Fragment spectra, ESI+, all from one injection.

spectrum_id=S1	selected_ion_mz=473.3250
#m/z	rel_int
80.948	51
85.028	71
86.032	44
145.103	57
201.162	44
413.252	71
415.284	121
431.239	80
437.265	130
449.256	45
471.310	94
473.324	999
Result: Ion C27H46NaO5+, likely [M+Na]+ of C27H46O5; structure open. Eluted at 6.3 min.

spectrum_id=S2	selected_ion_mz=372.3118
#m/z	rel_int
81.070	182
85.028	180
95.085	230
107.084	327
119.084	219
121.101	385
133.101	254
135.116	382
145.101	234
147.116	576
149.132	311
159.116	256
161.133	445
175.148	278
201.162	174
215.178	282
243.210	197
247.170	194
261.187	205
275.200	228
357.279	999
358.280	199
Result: Tentative composition C21H42NO4+. This scan alone may not settle the call. Eluted at 6.1 min.
Annotated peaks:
- 81.070 C6H9+
- 85.028 C4H5O2+
- 95.085 C7H11+
- 121.101 C9H13+
- 133.101 C10H13+
- 135.116 C10H15+
- 145.101 C11H13+
- 147.116 C11H15+
- 149.132 C11H17+
- 159.116 C12H15+
- 161.133 C12H17+
- 175.148 C13H19+
- 243.210 C18H27+

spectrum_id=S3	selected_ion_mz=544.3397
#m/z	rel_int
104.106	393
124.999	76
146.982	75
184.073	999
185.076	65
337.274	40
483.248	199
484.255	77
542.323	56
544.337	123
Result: Likely the lipid LPC 20:4 (C28H50NO7P, [M+H]+). Eluted at 6.5 min.
Annotated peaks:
- 104.106 C5H14NO+
- 124.999 C2H6O4P+
- 184.073 C5H15NO4P+
- 544.337 precursor

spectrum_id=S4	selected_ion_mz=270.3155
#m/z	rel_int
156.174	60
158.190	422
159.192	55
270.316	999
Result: [M]+ of C18H40N, probably Dimethyldioctylammonium, CCCCCCCC[N+](C)(C)CCCCCCCC. Likely class: Organonitrogen compounds. Eluted at 6.2 min.
Annotated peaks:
- 156.174 C10H22N+
- 158.190 C10H24N+
- 270.316 precursor
Candidates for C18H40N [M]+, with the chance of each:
- Dimethyldioctylammonium, CCCCCCCC[N+](C)(C)CCCCCCCC (83%)
- none of these (17%)

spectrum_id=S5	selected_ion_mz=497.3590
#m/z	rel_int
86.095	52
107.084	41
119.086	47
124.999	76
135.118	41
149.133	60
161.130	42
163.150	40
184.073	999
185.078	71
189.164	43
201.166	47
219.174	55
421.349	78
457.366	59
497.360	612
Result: Tentative formulas, best first: C30H50NaO4+, score 0.13. Eluted at 6.5 min.

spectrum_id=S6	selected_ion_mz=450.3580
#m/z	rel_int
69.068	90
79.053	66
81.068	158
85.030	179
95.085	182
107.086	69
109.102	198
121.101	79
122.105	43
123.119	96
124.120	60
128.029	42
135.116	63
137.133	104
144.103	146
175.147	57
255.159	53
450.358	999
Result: Composition C27H48NO4+; not identified further. This scan alone may not settle the call. Eluted at 6.8 min.

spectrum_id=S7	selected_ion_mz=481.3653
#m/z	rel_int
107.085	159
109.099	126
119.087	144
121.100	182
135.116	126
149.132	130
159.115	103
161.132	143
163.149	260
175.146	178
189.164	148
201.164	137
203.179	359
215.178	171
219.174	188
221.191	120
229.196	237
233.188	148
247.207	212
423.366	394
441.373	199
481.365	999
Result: Ion C30H50NaO3+, likely [M+Na]+ of C30H50O3; structure open. Eluted at 7.4 min.
Annotated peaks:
- 107.085 C8H11+
- 121.100 C9H13+
- 135.116 C10H15+
- 149.132 C11H17+
- 161.132 C12H17+
- 189.164 C14H21+
- 201.164 C15H21+
- 203.179 C15H23+
- 215.178 C16H23+
- 219.174 C15H23O+
- 233.188 C14H26NaO+
- 441.373 C30H49O2+
- 481.365 precursor

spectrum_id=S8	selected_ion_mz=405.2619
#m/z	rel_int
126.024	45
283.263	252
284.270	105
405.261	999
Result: Tentative composition C22H38NaO5+. This scan alone may not settle the call. Eluted at 6.9 min.
Annotated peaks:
- 283.263 C18H35O2+
- 405.261 precursor
Candidates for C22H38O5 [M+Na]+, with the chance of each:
- Unoprostone, CCCCCCCC(=O)CCC1C(O)CC(O)C1CC=CCCCC(=O)O (18%)
- none of these (82%)

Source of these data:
Source: Acinonyx jubatus
Instrument: maXis
Sample metadata: time: Day 16; method: C18 positive ESI maXis; health: unhealthy; material: feces
Project: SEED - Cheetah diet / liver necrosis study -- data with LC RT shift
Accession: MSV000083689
